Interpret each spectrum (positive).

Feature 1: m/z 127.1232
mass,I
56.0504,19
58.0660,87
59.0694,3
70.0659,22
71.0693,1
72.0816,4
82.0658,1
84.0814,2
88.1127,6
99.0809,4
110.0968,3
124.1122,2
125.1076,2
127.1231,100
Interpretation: Likely formula C7H14N2 ([M+H]+, ion C7H15N2+). Estimated probability 0.71. Elutes at 10.7 min. Energy setting: 30.
Annotated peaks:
- 56.0504 C3H6N+ (C4H9N lost)
- 58.0660 C3H8N+ (C4H7N lost)
- 70.0659 C4H8N+ (C3H7N lost)
- 72.0816 C4H10N+ (C3H5N lost)
- 88.1127 C5H14N+ (C2HN lost)
- 127.1231 C7H15N2+ (precursor)

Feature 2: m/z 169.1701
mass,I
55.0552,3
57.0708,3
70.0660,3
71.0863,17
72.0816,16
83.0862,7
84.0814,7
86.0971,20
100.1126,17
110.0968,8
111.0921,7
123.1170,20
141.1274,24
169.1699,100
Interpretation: Ion formula probably C10H21N2+. Estimated probability 0.56. Elutes at 10.7 min. Energy setting: 30.
Annotated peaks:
- 55.0552 C4H7+ (C6H14N2 lost)
- 57.0708 C4H9+ (C6H12N2 lost)
- 70.0660 C4H8N+ (C6H13N lost)
- 71.0863 C5H11+ (C5H10N2 lost)
- 72.0816 C4H10N+ (C6H11N lost)
- 83.0862 C6H11+ (C4H10N2 lost)
- 84.0814 C5H10N+ (C5H11N lost)
- 86.0971 C5H12N+ (C5H9N lost)
- 100.1126 C6H14N+ (C4H7N lost)
- 110.0968 C7H12N+ (C3H9N lost)
- 111.0921 C6H11N2+ (C4H10 lost)
- 123.1170 C9H15+ (CH6N2 lost)
- 169.1699 C10H21N2+ (precursor)

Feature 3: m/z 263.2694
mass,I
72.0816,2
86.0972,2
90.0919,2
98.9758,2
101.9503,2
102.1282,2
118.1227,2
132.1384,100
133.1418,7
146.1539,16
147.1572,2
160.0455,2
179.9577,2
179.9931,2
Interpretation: Likely formula C7H17NO ([2M+H]+, ion C14H35N2O2+). Class: Organonitrogen compounds. Another ion of the same compound would help confirm this. Estimated probability 0.73. Elutes at 10.7 min. Energy setting: 30.
Annotated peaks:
- 132.1384 C7H18NO+ (C7H17NO lost)
- 146.1539 C8H20NO+ (C6H15NO lost)

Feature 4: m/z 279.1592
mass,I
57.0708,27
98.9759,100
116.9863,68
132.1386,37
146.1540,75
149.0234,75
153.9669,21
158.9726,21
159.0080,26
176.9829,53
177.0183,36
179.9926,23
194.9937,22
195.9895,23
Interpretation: Ion formula C16H23O4+; adduct and structure open. Some main peaks are unassigned, so the spectrum may be mixed. Elutes at 10.7 min. Energy setting: 30.

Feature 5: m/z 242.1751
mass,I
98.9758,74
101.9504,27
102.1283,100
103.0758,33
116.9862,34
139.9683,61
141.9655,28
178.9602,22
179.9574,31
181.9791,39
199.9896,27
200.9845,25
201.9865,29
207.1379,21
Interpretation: Ion formula probably C13H24NO3+. Some main peaks are unassigned, so the spectrum may be mixed. The spectrum may be mixed. Elutes at 10.7 min. Energy setting: 30.

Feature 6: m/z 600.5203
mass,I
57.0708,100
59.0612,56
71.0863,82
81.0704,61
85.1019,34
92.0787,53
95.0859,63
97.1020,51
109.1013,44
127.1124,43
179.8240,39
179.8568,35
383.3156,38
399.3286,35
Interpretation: Likely formula C35H66O6 ([M+NH4]+, ion C35H70NO6+). This scan alone may not settle the call. Estimated probability 0.77. Elutes at 10.7 min. Energy setting: 30.
Annotated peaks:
- 57.0708 C4H9+
- 71.0863 C5H11+
- 81.0704 C6H9+
- 85.1019 C6H13+
- 95.0859 C7H11+
- 97.1020 C7H13+
- 109.1013 C8H13+
- 127.1124 C8H15O+

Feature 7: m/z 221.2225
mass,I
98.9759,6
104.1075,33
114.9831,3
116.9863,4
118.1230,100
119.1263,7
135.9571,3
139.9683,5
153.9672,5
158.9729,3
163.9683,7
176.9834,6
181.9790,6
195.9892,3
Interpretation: Fragments with one fitting formula: 118.1230 C6H16NO+, 104.1075 C5H14NO+. Elutes at 10.7 min. Energy setting: 30.

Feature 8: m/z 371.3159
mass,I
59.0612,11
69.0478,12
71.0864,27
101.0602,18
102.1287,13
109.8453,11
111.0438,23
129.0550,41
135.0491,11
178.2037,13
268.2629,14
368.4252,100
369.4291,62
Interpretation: Ion formula C22H43O4+; adduct and structure open. Some main peaks are unassigned, so the spectrum may be mixed. Elutes at 10.7 min. Energy setting: 30.

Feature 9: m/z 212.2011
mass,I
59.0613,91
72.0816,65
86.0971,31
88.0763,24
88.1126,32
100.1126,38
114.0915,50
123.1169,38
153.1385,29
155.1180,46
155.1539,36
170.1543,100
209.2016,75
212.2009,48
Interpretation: Likely formula C13H25NO ([M+H]+, ion C13H26NO+). Estimated probability 0.80. Elutes at 10.7 min. Energy setting: 30.
Annotated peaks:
- 72.0816 C4H10N+ (C9H16O lost)
- 86.0971 C5H12N+ (C8H14O lost)
- 88.0763 C4H10NO+ (C9H16 lost)
- 88.1126 C5H14N+ (C8H12O lost)
- 100.1126 C6H14N+ (C7H12O lost)
- 114.0915 C6H12NO+ (C7H14 lost)
- 123.1169 C9H15+ (C4H11NO lost)
- 170.1543 C10H20NO+ (C3H6 lost)
- 212.2009 C13H26NO+ (precursor)

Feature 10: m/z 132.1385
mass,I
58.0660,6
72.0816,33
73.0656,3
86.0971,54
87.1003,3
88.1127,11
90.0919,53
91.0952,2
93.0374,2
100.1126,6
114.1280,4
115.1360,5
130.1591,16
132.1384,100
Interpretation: Likely formula C7H17NO ([M+H]+, ion C7H18NO+). Estimated probability 0.77. Elutes at 10.7 min. Energy setting: 30.
Candidates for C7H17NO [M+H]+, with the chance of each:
- N-methyl-N-propylpropan-1-amine oxide, CCC[N+](C)([O-])CCC (in silico): 0.13
- not listed: 0.87
Annotated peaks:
- 58.0660 C3H8N+ (C4H10O lost)
- 72.0816 C4H10N+ (C3H8O lost)
- 73.0656 C4H9O+ (C3H9N lost)
- 86.0971 C5H12N+ (C2H6O lost)
- 88.1127 C5H14N+ (C2H4O lost)
- 90.0919 C4H12NO+ (C3H6 lost)
- 100.1126 C6H14N+ (CH4O lost)
- 114.1280 C7H16N+ (H2O lost)
- 132.1384 C7H18NO+ (precursor)

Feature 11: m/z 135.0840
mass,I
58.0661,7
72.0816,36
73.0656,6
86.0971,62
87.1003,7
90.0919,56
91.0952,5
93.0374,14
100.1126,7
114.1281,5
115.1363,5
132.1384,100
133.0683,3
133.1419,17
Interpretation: Neutral losses: C3H6 to 93.0374. Elutes at 10.7 min. Energy setting: 30.

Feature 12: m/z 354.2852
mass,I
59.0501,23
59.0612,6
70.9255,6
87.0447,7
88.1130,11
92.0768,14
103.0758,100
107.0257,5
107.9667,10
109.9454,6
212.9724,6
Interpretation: Likely formula C17H36O6 ([M+NH4]+, ion C17H40NO6+). Class: Organooxygen compounds. This scan alone may not settle the call. Estimated probability 0.88. Elutes at 10.7 min. Energy setting: 30.
Candidates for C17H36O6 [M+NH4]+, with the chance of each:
- CCCCOCCOCCOCOCCOCCOCCCC: 0.38
- not listed: 0.62
Annotated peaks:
- 59.0501 C3H7O+
- 87.0447 C4H7O2+
- 103.0758 C5H11O2+

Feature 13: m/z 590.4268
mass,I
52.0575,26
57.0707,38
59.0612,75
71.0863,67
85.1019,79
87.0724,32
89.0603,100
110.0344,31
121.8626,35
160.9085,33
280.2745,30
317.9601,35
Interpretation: Ion formula probably C31H60NO9+. This scan alone may not settle the call. Elutes at 10.7 min. Energy setting: 30.

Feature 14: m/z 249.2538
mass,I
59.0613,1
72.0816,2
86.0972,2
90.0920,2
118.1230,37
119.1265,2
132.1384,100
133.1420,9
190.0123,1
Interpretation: Fragments with one fitting formula: 132.1384 C7H18NO+, 118.1230 C6H16NO+. Elutes at 10.7 min. Energy setting: 30.

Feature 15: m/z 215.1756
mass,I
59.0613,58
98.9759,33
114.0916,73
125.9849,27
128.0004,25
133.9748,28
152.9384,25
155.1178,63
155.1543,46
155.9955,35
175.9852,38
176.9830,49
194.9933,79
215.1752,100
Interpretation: Ion formula probably C11H23N2O2+. Some main peaks are unassigned, so the spectrum may be mixed. Elutes at 10.8 min. Energy setting: 30.

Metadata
Sample origin: Homo sapiens
Instrument: Thermo Q Exactive Orbitrap
Genotype: IFITM3 overexpression
Material: cultured cells
Strain: K562
This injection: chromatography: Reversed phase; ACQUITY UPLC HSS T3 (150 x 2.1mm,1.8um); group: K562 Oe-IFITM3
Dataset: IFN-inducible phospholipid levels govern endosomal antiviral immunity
